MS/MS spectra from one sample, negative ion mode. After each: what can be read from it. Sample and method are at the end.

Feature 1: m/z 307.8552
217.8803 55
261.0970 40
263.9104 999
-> Likely inorganic or metal-containing ion. Estimated probability 0.65. RT 6.3 min. Collision energy 35.

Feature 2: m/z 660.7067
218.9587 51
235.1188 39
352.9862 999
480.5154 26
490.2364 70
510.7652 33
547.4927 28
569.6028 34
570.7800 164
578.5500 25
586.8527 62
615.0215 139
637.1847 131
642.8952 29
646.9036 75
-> Likely inorganic or metal-containing ion. Estimated probability 0.65. RT 6.3 min. Collision energy 35.

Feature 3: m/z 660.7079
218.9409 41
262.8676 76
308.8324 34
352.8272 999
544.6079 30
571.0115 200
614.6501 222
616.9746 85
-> Likely inorganic or metal-containing ion. Estimated probability 0.65. RT 6.2 min. Collision energy 35.

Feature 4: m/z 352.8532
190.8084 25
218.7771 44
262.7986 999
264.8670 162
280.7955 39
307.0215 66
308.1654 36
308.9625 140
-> Likely inorganic or metal-containing ion. Estimated probability 0.65. RT 6.2 min. Collision energy 35.

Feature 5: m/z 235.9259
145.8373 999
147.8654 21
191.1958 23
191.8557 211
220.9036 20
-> Likely inorganic or metal-containing ion. Estimated probability 0.65. RT 6.2 min. Collision energy 35.

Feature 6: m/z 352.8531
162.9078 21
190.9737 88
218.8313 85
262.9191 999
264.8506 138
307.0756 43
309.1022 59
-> Likely inorganic or metal-containing ion. Estimated probability 0.65. RT 6.2 min. Collision energy 35.

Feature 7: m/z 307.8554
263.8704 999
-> Likely inorganic or metal-containing ion. A better scan would help confirm this. Estimated probability 0.78. RT 6.1 min. Collision energy 35.

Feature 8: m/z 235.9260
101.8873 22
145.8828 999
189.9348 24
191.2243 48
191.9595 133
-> Likely inorganic or metal-containing ion. Estimated probability 0.80. RT 6.2 min. Collision energy 35.

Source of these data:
Listed for the study as a whole: Petroselinum crispum, blank sample
MS platform: LTQ-FT (Thermo Fisher Scientific)
Run details: organism: Petroselinum crispum; tissue: shoot; treatment: cultivation shelf grown, 15N labeled; cultivar: Paramount
Study: LC-MS analysis of parsley
Repository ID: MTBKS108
